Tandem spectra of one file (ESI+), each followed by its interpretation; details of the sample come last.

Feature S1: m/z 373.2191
211.1679 100 C13H23O2+
193.1581 27 C13H21O+
175.1480 23 C13H19+
135.1142 19
89.0575 17
177.1074 8
212.1762 8
133.0845 7 C6H13O3+
217.1041 5
194.1652 5
119.0811 4
373.2243 4
149.1339 4
283.1529 4
191.1059 4
246.1119 4
133.1048 3
210.1070 3
188.1037 3
371.2195 3
177.1529 3
328.1808 3
-> Ion C19H33O7+, likely [M+H]+ of C19H32O7; structure open. A better scan would help confirm this. Estimated probability 0.77. Elutes at 3.1 min.

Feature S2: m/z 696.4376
696.4375 100 C30H66NO16+ precursor
133.0843 22
679.4144 18 C30H63O16+ (loss of NH3)
177.1110 8 C8H17O4+
221.1369 4 C10H21O5+
89.0588 4 C4H9O2+
87.0431 3 C4H7O2+
680.4066 3 C29H62NO16+ (loss of CH4)
693.3800 3
103.0402 2
131.0689 2 C6H11O3+
353.2088 2 C23H29O3+
309.1993 2
178.1120 2
237.1414 1
193.1215 1 C12H17O2+
379.1754 1 C20H27O7+
88.0442 1
307.1470 1 C24H19+
175.0971 1 C8H15O4+
111.0765 1
185.0993 1
-> [M+NH4]+ of C30H62O16, probably HO-PEG15-OH, OCCOCCOCCOCCOCCOCCOCCOCCOCCOCCOCCOCCOCCOCCOCCO. Class: Organooxygen compounds. Estimated probability 0.70. Elutes at 3.1 min.
Ranked candidates for C30H62O16 [M+NH4]+: HO-PEG15-OH, OCCOCCOCCOCCOCCOCCOCCOCCOCCOCCOCCOCCOCCOCCOCCO: 0.70 | none of these: 0.30

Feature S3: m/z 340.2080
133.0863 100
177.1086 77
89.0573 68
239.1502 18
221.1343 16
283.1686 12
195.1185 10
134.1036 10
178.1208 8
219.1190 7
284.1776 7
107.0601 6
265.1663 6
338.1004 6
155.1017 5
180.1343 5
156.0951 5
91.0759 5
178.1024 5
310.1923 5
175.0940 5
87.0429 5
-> Best ion formula, uncertain: C18H30NO5+. A better scan would help confirm this. Some main peaks are unassigned, so the spectrum may be mixed. Elutes at 3.1 min.

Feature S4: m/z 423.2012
167.0689 100 C9H11O3+
405.1901 36 C22H29O7+ (loss of H2O)
193.0824 19
163.0701 16
355.1514 14 C21H23O5+ (loss of CH8O3)
387.1741 14
168.0733 12
219.1011 12 C13H15O3+
181.0858 10 C10H13O3+
387.2039 9
233.1144 8
263.0982 8
164.0771 8
406.1946 7
237.1055 7
173.0869 6
253.1353 6
343.1536 5 C20H23O5+ (loss of C2H8O3)
421.1847 5
406.1561 5
176.0810 5
259.1858 5
-> Tentatively 5,5'-Dimethoxysecoisolariciresinol, COc1cc(CC(CO)C(CO)Cc2cc(OC)c(O)c(OC)c2)cc(OC)c1O (C22H30O8, [M+H]+). Class: Dibenzylbutane lignans. Estimated probability 0.52. Elutes at 3.0 min.
Ranked candidates for C22H30O8 [M+H]+: 5,5'-Dimethoxysecoisolariciresinol, COc1cc(CC(CO)C(CO)Cc2cc(OC)c(O)c(OC)c2)cc(OC)c1O: 0.52 | none of these: 0.48

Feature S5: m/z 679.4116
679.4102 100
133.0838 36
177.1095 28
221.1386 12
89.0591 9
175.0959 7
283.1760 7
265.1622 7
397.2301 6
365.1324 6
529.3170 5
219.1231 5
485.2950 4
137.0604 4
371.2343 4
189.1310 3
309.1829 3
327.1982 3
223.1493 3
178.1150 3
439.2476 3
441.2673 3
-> Best ion formula, uncertain: C30H63O16+. Elutes at 3.1 min.

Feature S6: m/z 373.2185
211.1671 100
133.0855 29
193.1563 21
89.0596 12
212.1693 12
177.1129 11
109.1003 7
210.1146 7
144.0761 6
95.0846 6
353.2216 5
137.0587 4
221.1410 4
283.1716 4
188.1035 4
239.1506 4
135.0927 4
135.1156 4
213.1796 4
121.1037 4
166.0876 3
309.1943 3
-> Ion formula C19H33O7+; adduct and structure open. A better scan would help confirm this. Some main peaks are unassigned, so the spectrum may be mixed. Elutes at 3.1 min.

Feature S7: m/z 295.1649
295.1645 100 C15H23N2O4+ precursor
219.2026 10
173.1400 9
101.0565 8
121.0383 8 C6H5N2O+
122.0366 8
259.1558 7
163.0739 7 C10H11O2+
105.0707 7 C8H9+
161.0947 7 C11H13O+
259.1874 6
161.1418 6
159.0919 6 C10H11N2+
177.1156 5
207.0779 5
259.1309 5
137.0542 5 C3H9N2O4+
211.0716 5 C9H11N2O4+ (loss of C6H12)
227.0557 5
277.0861 5
175.1100 4 C12H15O+
278.1316 4
-> Best ion formula, uncertain: C15H23N2O4+. A better scan would help confirm this. Estimated probability 0.69. Elutes at 3.1 min.

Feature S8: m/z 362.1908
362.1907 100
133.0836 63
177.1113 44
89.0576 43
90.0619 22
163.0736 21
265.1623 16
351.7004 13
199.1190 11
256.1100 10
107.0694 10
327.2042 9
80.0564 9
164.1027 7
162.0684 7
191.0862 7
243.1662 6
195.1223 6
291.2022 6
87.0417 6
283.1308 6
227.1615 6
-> Best ion formula, uncertain: C18H29NNaO5+. This ion alone may not settle the call. Elutes at 3.1 min.

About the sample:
Source: Homo sapiens
Acquired on: maXis
Preparation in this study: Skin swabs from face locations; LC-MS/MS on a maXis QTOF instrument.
Run details: material: facial skin swab; treatment: Colgate facial cleanser; time: day 1, 4 hours after first use
Data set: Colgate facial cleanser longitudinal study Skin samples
